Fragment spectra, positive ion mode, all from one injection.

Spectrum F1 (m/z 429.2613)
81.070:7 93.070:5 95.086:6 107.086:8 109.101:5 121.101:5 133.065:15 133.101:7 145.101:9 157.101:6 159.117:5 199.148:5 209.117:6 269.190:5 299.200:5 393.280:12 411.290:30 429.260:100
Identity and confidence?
Ion C24H38NaO5+, likely [M+Na]+ of C24H38O5; structure open. Estimated probability 0.80. Eluted at 4.7 min.
Ranked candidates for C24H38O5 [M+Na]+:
  3-alpha-7-beta-12-keto, CC(CCC(=O)O)C1CCC2C3C(O)CC4CC(O)CCC4(C)C3CC(=O)C12C (14%)
  other (86%)

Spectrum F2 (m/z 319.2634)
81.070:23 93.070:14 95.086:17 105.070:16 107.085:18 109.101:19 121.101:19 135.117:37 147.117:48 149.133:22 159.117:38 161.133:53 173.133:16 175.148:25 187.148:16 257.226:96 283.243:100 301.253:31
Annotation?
Precursor loses H2O to 301.253, 2 H2O to 283.243. Peaks explained: 283.243 C21H31+, 257.226 C19H29+, 161.133 C12H17+. [M+H]+ of C21H34O2; a weak lead is 3alpha-hydroxy-5alpha-pregnan-20-one, CC(=O)C1CCC2C3CCC4CC(O)CCC4(C)C3CCC12C or something close to it. Estimated probability 0.52. Eluted at 4.2 min.
Ranked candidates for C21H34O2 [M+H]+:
  3alpha-hydroxy-5alpha-pregnan-20-one, CC(=O)C1CCC2C3CCC4CC(O)CCC4(C)C3CCC12C (28%)
  CC(=O)C1CCC2C3CCC4CC(C)(O)CCC4C3CCC12C (6%)
  CC(=O)C1CCC2C3CCC4(C)CC(O)CCC4C3CCC12C (4%)
  CC=C1CCC2C3CCC4CC(O)CCC4(C)C3C(O)CC12C (3%)
  other (59%)

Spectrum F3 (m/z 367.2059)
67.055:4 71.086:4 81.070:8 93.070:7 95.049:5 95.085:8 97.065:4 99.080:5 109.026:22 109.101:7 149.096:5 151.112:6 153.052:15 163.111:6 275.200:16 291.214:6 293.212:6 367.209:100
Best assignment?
By mass alone: 95.085 C7H11+, 93.070 C7H9+, 81.070 C6H9+. Eluted at 4.6 min.

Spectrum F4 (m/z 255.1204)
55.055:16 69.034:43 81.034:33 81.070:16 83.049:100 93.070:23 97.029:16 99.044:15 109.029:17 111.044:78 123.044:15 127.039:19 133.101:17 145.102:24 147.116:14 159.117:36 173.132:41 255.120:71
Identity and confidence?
By mass alone: 145.102 C11H13+, 83.049 C5H7O+, 69.034 C4H5O+. Tentative formulas, best first: C11H20NaO5+ (75% of fragment height). Eluted at 3.8 min.

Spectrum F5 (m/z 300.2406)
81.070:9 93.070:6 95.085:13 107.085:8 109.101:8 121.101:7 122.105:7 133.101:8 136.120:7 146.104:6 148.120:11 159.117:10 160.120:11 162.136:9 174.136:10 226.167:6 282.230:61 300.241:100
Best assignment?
Precursor loses H2O to 282.230. The ion is C21H31O+. What was isolated is the M+1 isotope of that ion. Eluted at 3.9 min.

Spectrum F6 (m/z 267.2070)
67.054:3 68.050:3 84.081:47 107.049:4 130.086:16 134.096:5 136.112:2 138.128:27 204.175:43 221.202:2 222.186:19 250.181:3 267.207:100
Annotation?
Precursor loses CH3NO to 222.186. [M+H]+ of C15H26N2O2; best candidate, uncertain: 2-amino-6-(2-pentylpyrrol-1-yl)hexanoic acid, CCCCCc1cccn1CCCCC(N)C(=O)O. Likely class: Carboxylic acids and derivatives. Estimated probability 0.55. Eluted at 4.2 min.
Ranked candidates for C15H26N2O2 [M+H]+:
  2-amino-6-(2-pentylpyrrol-1-yl)hexanoic acid, CCCCCc1cccn1CCCCC(N)C(=O)O (55%)
  CCCC=CCC=CC=NCCCCC(N)C(=O)O (in silico) (3%)
  other (42%)

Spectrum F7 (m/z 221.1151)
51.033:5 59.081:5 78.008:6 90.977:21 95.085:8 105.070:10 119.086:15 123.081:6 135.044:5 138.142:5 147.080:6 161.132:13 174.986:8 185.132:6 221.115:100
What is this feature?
By mass alone: 161.132 C12H17+, 105.070 C8H9+, 95.085 C7H11+. Eluted at 4.0 min.

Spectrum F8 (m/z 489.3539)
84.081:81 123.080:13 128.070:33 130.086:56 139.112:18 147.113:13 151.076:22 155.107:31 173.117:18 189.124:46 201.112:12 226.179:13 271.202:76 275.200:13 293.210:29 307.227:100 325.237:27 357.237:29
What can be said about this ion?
By mass alone: 130.086 C6H12NO2+, 128.070 C6H10NO2+, 84.081 C5H10N+. Commonly read as 84.081 (lysine or pipecolate immonium), though other structures fit. Tentative formulas, best first: C25H49N2O7+ (74% of fragment height). Eluted at 4.1 min.

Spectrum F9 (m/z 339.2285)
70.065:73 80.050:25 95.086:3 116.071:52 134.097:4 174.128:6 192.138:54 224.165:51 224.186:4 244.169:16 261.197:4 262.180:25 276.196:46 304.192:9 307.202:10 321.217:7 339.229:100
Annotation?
Precursor loses CH4O to 307.202, H2O + NH3 to 304.192. Ion C18H31N2O4+, likely [M+H]+ of C18H30N2O4; structure open. This scan alone may not settle the call. Estimated probability 0.71. Eluted at 4.2 min.

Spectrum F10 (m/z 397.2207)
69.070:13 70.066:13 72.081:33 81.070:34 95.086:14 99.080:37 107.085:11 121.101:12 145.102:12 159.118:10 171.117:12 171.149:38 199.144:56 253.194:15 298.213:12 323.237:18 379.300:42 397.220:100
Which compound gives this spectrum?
By mass alone: 171.149 C9H19N2O+, 99.080 C6H11O+, 81.070 C6H9+. Eluted at 4.1 min.

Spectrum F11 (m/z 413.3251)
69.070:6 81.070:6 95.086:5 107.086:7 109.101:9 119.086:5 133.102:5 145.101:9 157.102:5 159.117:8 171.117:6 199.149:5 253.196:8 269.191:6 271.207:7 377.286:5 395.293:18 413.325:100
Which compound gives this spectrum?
By mass alone: 159.117 C12H15+, 145.101 C11H13+, 109.101 C8H13+. Eluted at 4.1 min.

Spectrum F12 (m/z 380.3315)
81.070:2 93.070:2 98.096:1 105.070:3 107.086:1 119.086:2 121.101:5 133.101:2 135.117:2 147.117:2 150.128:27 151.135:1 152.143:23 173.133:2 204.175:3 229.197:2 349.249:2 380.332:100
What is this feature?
By mass alone: 152.143 C10H18N+, 150.128 C10H16N+, 105.070 C8H9+. Tentative formulas, best first: C27H42N+ (85% of fragment height). Eluted at 4.6 min.

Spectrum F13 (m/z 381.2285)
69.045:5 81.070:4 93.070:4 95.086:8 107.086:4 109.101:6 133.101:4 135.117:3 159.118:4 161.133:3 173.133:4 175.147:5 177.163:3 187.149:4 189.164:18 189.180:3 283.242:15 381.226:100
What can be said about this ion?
Best ion formula, uncertain: C21H33O6+. This scan alone may not settle the call. Estimated probability 0.56. Eluted at 4.0 min.

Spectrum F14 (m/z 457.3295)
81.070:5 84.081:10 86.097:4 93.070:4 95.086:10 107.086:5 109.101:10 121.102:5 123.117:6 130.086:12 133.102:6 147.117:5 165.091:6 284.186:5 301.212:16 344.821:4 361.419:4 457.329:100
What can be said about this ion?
By mass alone: 130.086 C6H12NO2+, 109.101 C8H13+, 95.086 C7H11+. Eluted at 4.7 min.

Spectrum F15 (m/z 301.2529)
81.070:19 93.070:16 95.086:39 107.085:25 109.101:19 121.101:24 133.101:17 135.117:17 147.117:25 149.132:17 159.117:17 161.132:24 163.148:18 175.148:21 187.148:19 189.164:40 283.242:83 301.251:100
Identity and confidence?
Precursor loses H2O to 283.242. By mass alone: 147.117 C11H15+, 107.085 C8H11+, 95.086 C7H11+. Eluted at 3.9 min.

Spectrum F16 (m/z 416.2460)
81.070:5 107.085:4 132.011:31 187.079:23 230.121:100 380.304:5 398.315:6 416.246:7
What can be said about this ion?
By mass alone: 81.070 C6H9+. Tentative formulas, best first: C21H38NO5S+ (84% of fragment height). The first would be C21H37NO5S as [M+H]+. Eluted at 4.6 min.

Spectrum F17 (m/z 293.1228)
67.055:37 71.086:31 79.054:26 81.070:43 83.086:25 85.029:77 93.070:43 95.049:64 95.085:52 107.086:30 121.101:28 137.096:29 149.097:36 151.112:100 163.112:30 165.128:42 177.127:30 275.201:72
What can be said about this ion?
Best ion formula, uncertain: C12H21O8+. This ion alone may not settle the call. Estimated probability 0.87. Eluted at 3.8 min.

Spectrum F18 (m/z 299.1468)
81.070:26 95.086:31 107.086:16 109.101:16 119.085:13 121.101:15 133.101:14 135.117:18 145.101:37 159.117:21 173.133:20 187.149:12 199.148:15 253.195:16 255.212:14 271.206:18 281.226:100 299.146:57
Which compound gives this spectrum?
By mass alone: 145.101 C11H13+, 95.086 C7H11+, 81.070 C6H9+. Eluted at 3.8 min.

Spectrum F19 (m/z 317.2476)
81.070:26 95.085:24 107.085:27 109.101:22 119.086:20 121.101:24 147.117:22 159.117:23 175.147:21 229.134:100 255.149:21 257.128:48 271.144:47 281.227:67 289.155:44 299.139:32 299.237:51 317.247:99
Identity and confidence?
Precursor loses H2O to 299.237, 2 H2O to 281.227. Fragment formulas: 299.237 C21H31O+, 281.227 C21H29+. Ion C21H33O2+, likely [M+H]+ of C21H32O2; structure open. Estimated probability 0.76. Eluted at 4.3 min.
Ranked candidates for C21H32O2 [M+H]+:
  5beta-pregnan-3,20-dione, CC(=O)C1CCC2C3CCC4CC(=O)CCC4(C)C3CCC12C (13%)
  other (87%)

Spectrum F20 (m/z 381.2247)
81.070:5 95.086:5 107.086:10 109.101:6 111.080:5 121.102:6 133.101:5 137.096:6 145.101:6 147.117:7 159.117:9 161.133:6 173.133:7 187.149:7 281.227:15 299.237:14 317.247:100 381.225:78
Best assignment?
Best ion formula, uncertain: C19H34NaO6+. This ion alone may not settle the call. Eluted at 4.4 min.

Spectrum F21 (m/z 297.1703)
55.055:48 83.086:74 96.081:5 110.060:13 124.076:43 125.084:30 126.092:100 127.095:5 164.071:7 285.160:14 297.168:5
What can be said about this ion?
Best ion formula, uncertain: C16H25O5+. This scan alone may not settle the call. Some main peaks are unassigned, so the spectrum may be mixed. Eluted at 3.9 min.

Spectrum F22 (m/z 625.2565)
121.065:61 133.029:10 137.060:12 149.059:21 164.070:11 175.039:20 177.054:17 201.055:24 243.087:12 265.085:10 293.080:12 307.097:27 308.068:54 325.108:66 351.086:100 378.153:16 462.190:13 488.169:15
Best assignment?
Fragments: 351.086 C20H15O6+, 325.108 C19H17O5+, 121.065 C8H9O+. Likely Grossamide or its isomer, COc1cc(C2Oc3c(OC)cc(C=CC(=O)NCCc4ccc(O)cc4)cc3C2C(=O)NCCc2ccc(O)cc2)ccc1O or a close isomer (C36H36N2O8, [M+H]+). Estimated probability 0.84. Eluted at 4.7 min.
Ranked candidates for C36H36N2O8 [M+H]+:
  Grossamide or its isomer, COc1cc(C2Oc3c(OC)cc(C=CC(=O)NCCc4ccc(O)cc4)cc3C2C(=O)NCCc2ccc(O)cc2)ccc1O (36%)
  COc1cc(C=C(C(=O)NCCc2ccc(O)cc2)C(=Cc2ccc(O)c(OC)c2)C(=O)NCCc2ccc(O)cc2)ccc1O (5%)
  COc1cc(O)cc(C2Oc3c(OC)cc(C=CC(=O)NCCc4ccc(O)cc4)cc3C2C(=O)NCCc2ccc(O)cc2)c1 (3%)
  other (56%)

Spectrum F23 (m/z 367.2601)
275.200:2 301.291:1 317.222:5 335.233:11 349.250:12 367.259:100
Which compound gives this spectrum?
Precursor loses H2O to 349.250, CH4O to 335.233. Best ion formula, uncertain: C20H35N2O4+. Estimated probability 0.62. Eluted at 4.1 min.
Ranked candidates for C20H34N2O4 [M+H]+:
  CCCCCCC1CCC2(NC(=O)NC2=O)C1CCCCCCC(=O)O (23%)
  other (77%)

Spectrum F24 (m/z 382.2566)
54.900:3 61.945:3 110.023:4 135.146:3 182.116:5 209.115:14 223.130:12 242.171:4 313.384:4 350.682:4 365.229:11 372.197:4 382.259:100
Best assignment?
No annotation. Eluted at 4.3 min.

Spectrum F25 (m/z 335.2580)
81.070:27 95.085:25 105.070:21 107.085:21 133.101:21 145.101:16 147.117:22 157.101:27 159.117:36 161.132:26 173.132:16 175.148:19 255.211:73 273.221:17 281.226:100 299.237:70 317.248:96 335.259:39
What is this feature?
Precursor loses H2O to 317.248, 2 H2O to 299.237, 3 H2O to 281.226. Fragment formulas: 317.248 C21H33O2+, 281.226 C21H29+, 255.211 C19H27+. [M+H]+ of C21H34O3; a weak lead is 11-Keto-pregnanediol, CC(O)C1CCC2C3CCC4CC(O)CCC4(C)C3C(=O)CC12C or something close to it. Likely class: Steroids and steroid derivatives. Estimated probability 0.63. Eluted at 3.8 min.

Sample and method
Source given for the study: environmental samples
Acquired on: Q Exactive
Method: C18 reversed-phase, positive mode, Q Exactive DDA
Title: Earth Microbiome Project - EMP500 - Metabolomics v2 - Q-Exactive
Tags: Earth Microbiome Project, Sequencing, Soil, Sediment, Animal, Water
